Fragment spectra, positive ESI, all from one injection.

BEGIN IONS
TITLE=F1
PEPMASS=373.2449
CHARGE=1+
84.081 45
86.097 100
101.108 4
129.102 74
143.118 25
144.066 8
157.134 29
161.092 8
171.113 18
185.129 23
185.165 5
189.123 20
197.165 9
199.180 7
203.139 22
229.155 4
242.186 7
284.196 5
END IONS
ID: Likely formula C17H32N4O5 ([M+H]+, ion C17H33N4O5+). Retention time: 3.0 min.
Annotated peaks: 84.081: C5H10N+ | 86.097: C5H12N+ | 129.102: C6H13N2O+ | 143.118: C7H15N2O+ | 144.066: C6H10NO3+ | 157.134: C8H17N2O+ | 161.092: C6H13N2O3+ | 171.113: C8H15N2O2+ | 185.129: C9H17N2O2+ (C8H16N2O3 lost) | 185.165: C10H21N2O+ (C7H12N2O4 lost) | 189.123: C8H17N2O3+ (C9H16N2O2 lost) | 197.165: C11H21N2O+ (C6H12N2O4 lost) | 199.180: C11H23N2O+ (C6H10N2O4 lost) | 203.139: C9H19N2O3+ (C8H14N2O2 lost) | 229.155: C11H21N2O3+ (C6H12N2O2 lost) | 242.186: C12H24N3O2+ (C5H9NO3 lost)

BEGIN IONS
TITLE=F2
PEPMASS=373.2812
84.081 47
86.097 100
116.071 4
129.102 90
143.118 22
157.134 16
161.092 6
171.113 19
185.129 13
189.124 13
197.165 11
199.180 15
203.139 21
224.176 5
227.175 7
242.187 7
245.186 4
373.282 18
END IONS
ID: Tentatively Leu-Lys-Leu, CC(C)CC(N)C(=O)NC(CCCCN)C(=O)NC(CC(C)C)C(=O)O or a related isomer (C18H36N4O4, [M+H]+). Retention time: 3.1 min.
Annotated peaks: 84.081: C5H10N+ | 86.097: C5H12N+ | 116.071: C5H10NO2+ | 129.102: C6H13N2O+ | 143.118: C7H15N2O+ | 157.134: C8H17N2O+ | 161.092: C6H13N2O3+ | 171.113: C8H15N2O2+ | 185.129: C9H17N2O2+ (C9H20N2O2 lost) | 189.124: C8H17N2O3+ (C10H20N2O lost) | 197.165: C11H21N2O+ (C7H16N2O3 lost) | 199.180: C11H23N2O+ (C7H14N2O3 lost) | 203.139: C9H19N2O3+ (C9H18N2O lost) | 224.176: C12H22N3O+ (C6H15NO3 lost) | 227.175: C12H23N2O2+ (C6H14N2O2 lost) | 242.187: C12H24N3O2+ (C6H13NO2 lost) | 373.282: precursor

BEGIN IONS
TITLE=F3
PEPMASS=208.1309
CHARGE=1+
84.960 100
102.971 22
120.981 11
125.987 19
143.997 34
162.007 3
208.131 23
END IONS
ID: The ion is C10H19NNaO2+. This ion alone may not settle the call. Much of the strong signal is not assigned to this ion. Retention time: 2.8 min.

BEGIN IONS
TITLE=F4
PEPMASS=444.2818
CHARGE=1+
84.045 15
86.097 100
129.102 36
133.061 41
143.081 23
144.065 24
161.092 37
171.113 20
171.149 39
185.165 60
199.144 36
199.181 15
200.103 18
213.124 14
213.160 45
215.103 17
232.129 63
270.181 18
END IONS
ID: Likely formula C20H37N5O6 ([M+H]+, ion C20H38N5O6+). Retention time: 3.0 min.
Annotated peaks: 84.045: C4H6NO+ | 86.097: C5H12N+ | 129.102: C6H13N2O+ | 133.061: C4H9N2O3+ | 143.081: C6H11N2O2+ | 144.065: C6H10NO3+ | 161.092: C6H13N2O3+ | 171.113: C8H15N2O2+ | 171.149: C9H19N2O+ | 185.165: C10H21N2O+ | 199.144: C10H19N2O2+ | 199.181: C11H23N2O+ | 200.103: C8H14N3O3+ | 213.124: C10H17N2O3+ | 213.160: C11H21N2O2+ | 215.103: C9H15N2O4+ | 232.129: C9H18N3O4+ | 270.181: C13H24N3O3+ (C7H14N2O3 lost)
Candidates for C20H37N5O6 [M+H]+, with the chance of each: CC(C)CC(N)C(=O)NC(C(=O)NC(C(=O)NC(CC(N)=O)C(=O)O)C(C)C)C(C)C (in silico), p=0.08 | CC(C)CC(NC(=O)C(N)C(C)C)C(=O)NC(C(=O)NC(CC(N)=O)C(=O)O)C(C)C, p=0.08 | CCC(C)C(NC(=O)C(NC(=O)C(N)C(C)C)C(C)C)C(=O)NC(CC(N)=O)C(=O)O, p=0.03 | something else, p=0.81

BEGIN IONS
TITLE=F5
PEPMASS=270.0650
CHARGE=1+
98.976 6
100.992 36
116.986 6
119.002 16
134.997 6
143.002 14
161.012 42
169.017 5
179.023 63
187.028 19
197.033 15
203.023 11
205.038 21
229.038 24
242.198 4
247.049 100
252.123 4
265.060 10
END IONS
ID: Reads as calcium adduct ion (CaC10H16NO5+). Retention time: 3.2 min.

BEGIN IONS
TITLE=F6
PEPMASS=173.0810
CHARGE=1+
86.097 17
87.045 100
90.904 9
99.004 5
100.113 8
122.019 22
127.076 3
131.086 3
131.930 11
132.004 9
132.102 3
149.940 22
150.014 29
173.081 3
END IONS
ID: Possibly a dimer of the ion at 87.045. Fragments with one fitting formula: 87.045 C4H7O2+. No formula scored well. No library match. Retention time: 3.2 min.

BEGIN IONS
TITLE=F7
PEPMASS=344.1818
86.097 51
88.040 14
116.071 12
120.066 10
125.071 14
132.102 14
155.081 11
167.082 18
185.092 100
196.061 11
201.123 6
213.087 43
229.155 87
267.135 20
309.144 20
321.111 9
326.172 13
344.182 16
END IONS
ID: Tentatively Asp-Pro-Ile, CCC(C)C(NC(=O)C1CCCN1C(=O)C(N)CC(=O)O)C(=O)O or a related isomer (C15H25N3O6, [M+H]+). Retention time: 2.9 min.
Annotated peaks: 86.097: C5H12N+ | 88.040: C3H6NO2+ | 116.071: C5H10NO2+ | 120.066: C4H10NO3+ | 125.071: C6H9N2O+ | 132.102: C6H14NO2+ | 155.081: C7H11N2O2+ (C8H15NO4 lost) | 167.082: C8H11N2O2+ (C7H15NO4 lost) | 185.092: C8H13N2O3+ (C7H13NO3 lost) | 196.061: C9H10NO4+ (C6H16N2O2 lost) | 201.123: C9H17N2O3+ (C6H9NO3 lost) | 213.087: C9H13N2O4+ (C6H13NO2 lost) | 229.155: C11H21N2O3+ (C4H5NO3 lost) | 267.135: C13H19N2O4+ (C2H7NO2 lost) | 309.144: C15H21N2O5+ (H2O + NH3 lost) | 326.172: C15H24N3O5+ (H2O lost) | 344.182: precursor
Candidates for C15H25N3O6 [M+H]+, with the chance of each: Asp-Pro-Ile, CCC(C)C(NC(=O)C1CCCN1C(=O)C(N)CC(=O)O)C(=O)O, p=0.34 | Asp-Pro-Leu, CC(C)CC(NC(=O)C1CCCN1C(=O)C(N)CC(=O)O)C(=O)O, p=0.16 | something else, p=0.50

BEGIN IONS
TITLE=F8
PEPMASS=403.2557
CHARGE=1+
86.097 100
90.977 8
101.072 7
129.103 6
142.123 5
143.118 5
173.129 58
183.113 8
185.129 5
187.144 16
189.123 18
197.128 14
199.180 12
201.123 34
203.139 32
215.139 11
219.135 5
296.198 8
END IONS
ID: Ion formula probably C18H35N4O6+. Retention time: 3.1 min.
Annotated peaks: 86.097: C5H12N+ | 101.072: C4H9N2O+ | 129.103: C6H13N2O+ | 142.123: C8H16NO+ | 143.118: C7H15N2O+ | 173.129: C8H17N2O2+ | 183.113: C9H15N2O2+ | 185.129: C9H17N2O2+ | 187.144: C9H19N2O2+ | 189.123: C8H17N2O3+ | 197.128: C10H17N2O2+ | 199.180: C11H23N2O+ | 201.123: C9H17N2O3+ | 203.139: C9H19N2O3+ | 215.139: C10H19N2O3+ (C8H16N2O3 lost) | 219.135: C9H19N2O4+ (C9H16N2O2 lost) | 296.198: C15H26N3O3+ (C3H9NO3 lost)

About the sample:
Source given for the study: environmental samples
Instrument: Q Exactive
Study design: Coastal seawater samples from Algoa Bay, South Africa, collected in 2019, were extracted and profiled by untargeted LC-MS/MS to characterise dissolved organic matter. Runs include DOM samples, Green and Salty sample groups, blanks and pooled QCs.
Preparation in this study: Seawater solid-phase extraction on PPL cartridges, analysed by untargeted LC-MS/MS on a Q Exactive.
Sample metadata: material: coastal sea water DOM; extract: PPL solid-phase extraction
Dataset: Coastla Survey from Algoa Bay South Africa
